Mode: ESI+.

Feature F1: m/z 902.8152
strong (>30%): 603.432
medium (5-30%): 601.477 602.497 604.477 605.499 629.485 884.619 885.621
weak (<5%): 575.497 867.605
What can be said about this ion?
Tentative composition C57H108NO6+. This scan alone may not settle the call. Much of the strong signal is not assigned to this ion. RT 25.6 min.

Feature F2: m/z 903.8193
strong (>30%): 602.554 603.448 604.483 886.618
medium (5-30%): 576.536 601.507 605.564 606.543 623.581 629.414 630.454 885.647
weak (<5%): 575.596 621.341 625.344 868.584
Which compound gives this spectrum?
Tentative composition C57H108NO6+. The selected precursor is its M+1 isotope peak. RT 25.6 min.

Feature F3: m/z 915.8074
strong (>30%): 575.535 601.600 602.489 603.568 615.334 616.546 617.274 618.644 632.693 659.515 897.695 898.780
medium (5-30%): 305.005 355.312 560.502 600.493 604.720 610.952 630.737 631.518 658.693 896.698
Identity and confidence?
Tentative composition C57H107N2O6+. This ion alone may not settle the call. RT 25.7 min.
Fragment ions: 355.312 C24H39N2+ | 560.502 C36H66NO3+ | 600.493 C38H66NO4+ | 601.600 C40H77N2O+ | 616.546 C36H74NO6+ | 898.780 C57H104NO6+ (loss of NH3)

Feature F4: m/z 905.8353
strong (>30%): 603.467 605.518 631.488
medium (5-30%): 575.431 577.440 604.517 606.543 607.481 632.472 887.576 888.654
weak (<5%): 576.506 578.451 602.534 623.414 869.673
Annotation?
Tentative composition C57H110NO6+. The selected precursor is its M+1 isotope peak. RT 25.8 min.

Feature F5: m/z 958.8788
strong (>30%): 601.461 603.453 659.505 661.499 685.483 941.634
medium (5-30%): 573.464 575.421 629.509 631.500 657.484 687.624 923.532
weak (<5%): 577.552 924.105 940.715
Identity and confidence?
Tentative composition C61H116NO6+. Much of the strong signal is not assigned to this ion. RT 25.8 min.

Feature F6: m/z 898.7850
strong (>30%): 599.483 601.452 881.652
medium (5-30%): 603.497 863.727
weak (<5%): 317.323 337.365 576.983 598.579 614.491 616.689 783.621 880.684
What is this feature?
Tentative composition C55H105NNaO6+. This ion alone may not settle the call. Much of the strong signal is not assigned to this ion. RT 25.8 min.

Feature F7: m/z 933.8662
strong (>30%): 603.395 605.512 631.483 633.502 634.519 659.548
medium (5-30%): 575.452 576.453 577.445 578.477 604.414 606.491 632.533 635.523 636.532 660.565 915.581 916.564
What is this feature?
Tentative composition C59H114NO6+. The selected precursor is its M+1 isotope peak. RT 25.9 min.

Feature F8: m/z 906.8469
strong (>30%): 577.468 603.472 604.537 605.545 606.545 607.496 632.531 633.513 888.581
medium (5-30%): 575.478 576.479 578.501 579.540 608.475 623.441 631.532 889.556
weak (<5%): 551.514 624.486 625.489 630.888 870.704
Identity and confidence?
Tentative composition C57H112NO6+. Much of the strong signal is not assigned to this ion. RT 26.0 min.

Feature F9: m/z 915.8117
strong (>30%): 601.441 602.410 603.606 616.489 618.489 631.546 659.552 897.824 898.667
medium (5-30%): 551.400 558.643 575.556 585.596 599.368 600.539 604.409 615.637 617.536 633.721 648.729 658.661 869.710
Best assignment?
Tentative composition C57H107N2O6+. This ion alone may not settle the call. RT 26.1 min.
Fragment ions: 575.556 C37H71N2O2+ | 600.539 C39H70NO3+ | 603.606 C41H79O2+ | 616.489 C38H66NO5+ | 631.546 C39H71N2O4+

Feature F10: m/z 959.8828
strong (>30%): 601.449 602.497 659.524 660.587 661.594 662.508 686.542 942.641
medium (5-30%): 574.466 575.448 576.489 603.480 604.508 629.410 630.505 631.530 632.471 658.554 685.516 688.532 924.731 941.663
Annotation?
Tentative composition C61H116NO6+. The selected precursor is its M+1 isotope peak. RT 26.1 min.

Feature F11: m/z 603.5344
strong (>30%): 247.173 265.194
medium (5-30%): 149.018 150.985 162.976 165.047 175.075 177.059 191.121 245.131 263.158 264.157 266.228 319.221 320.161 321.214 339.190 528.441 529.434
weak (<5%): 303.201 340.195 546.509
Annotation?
Tentative composition C39H71O4+. This scan alone may not settle the call. Much of the strong signal is not assigned to this ion. RT 26.1 min.

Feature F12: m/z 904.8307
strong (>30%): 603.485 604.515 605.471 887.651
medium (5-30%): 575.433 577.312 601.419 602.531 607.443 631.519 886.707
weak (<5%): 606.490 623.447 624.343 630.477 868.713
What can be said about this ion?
Tentative composition C57H110NO6+. This scan alone may not settle the call. Much of the strong signal is not assigned to this ion. RT 26.1 min.

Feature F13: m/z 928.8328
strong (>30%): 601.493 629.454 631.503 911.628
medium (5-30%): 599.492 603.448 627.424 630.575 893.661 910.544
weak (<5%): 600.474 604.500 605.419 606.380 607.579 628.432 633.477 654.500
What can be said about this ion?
Tentative composition C59H110NO6+. Much of the strong signal is not assigned to this ion. RT 26.3 min.

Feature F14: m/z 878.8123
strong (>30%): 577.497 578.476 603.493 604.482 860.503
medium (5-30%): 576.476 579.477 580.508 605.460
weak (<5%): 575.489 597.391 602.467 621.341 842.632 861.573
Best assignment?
Tentative composition C55H108NO6+. This scan alone may not settle the call. Much of the strong signal is not assigned to this ion. RT 26.4 min.

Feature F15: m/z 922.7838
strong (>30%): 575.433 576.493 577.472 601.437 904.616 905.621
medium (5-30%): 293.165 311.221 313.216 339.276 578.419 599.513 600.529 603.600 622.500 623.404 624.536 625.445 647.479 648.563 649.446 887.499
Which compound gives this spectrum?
Tentative composition C59H104NO6+. RT 26.4 min.
Fragment ions: 311.221 C18H31O4+ | 313.216 C21H29O2+ | 575.433 C35H59O6+ | 576.493 C36H66NO4+ | 622.500 C37H68NO6+ | 624.536 C41H70NO3+ | 625.445 C39H61O6+

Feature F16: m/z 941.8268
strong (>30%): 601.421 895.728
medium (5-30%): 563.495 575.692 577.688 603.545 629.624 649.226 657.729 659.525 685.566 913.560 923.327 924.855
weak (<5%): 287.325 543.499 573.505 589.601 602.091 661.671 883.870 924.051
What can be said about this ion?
Tentative composition C59H109N2O6+. This ion alone may not settle the call. Much of the strong signal is not assigned to this ion. RT 26.5 min.

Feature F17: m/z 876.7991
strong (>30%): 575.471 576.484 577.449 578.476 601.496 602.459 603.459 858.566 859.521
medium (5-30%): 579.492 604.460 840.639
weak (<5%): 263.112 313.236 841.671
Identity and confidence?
Tentative composition C55H106NO6+. This scan alone may not settle the call. Much of the strong signal is not assigned to this ion. RT 26.5 min.

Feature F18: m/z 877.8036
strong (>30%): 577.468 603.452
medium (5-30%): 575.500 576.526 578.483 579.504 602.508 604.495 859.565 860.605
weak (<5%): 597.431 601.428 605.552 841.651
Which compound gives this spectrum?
Tentative composition C55H106NO6+. The selected precursor is its M+1 isotope peak. RT 26.6 min.

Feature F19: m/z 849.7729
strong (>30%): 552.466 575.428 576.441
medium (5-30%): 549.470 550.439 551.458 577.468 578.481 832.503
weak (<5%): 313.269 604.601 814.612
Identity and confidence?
Tentative composition C53H102NO6+. The selected precursor is its M+1 isotope peak. RT 26.7 min.

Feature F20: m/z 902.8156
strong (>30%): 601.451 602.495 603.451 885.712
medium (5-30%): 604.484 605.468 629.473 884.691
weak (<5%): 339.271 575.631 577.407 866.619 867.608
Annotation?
Tentative composition C57H108NO6+. Much of the strong signal is not assigned to this ion. RT 26.7 min.

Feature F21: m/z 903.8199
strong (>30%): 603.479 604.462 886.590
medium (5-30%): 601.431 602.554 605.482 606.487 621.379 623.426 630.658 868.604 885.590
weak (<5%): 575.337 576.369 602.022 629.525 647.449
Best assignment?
Tentative composition C57H108NO6+. The selected precursor is its M+1 isotope peak. RT 26.7 min.

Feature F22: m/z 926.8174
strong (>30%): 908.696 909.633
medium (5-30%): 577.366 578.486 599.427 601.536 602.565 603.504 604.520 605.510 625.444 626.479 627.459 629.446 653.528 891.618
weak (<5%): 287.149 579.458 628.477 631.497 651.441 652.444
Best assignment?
Tentative composition C59H108NO6+. Much of the strong signal is not assigned to this ion. RT 26.9 min.

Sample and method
Organism: Mus musculus
Acquired on: LTQ-FT Thermo Scientific
Study design: Lipid droplets were isolated from hepatocytes of mice that were fed normal chow, fasted, or fed a high-fat diet. Lipidomic profiles of triacylglycerols and phospholipids were compared to see how nutritional stress changes the lipid droplet lipidome.
Run details: method: phospholipid positive mode LC-MS, FT-ICR; genotype: wild type; material: hepatocyte lipid droplets; treatment: fasted, normal chow diet
Dataset: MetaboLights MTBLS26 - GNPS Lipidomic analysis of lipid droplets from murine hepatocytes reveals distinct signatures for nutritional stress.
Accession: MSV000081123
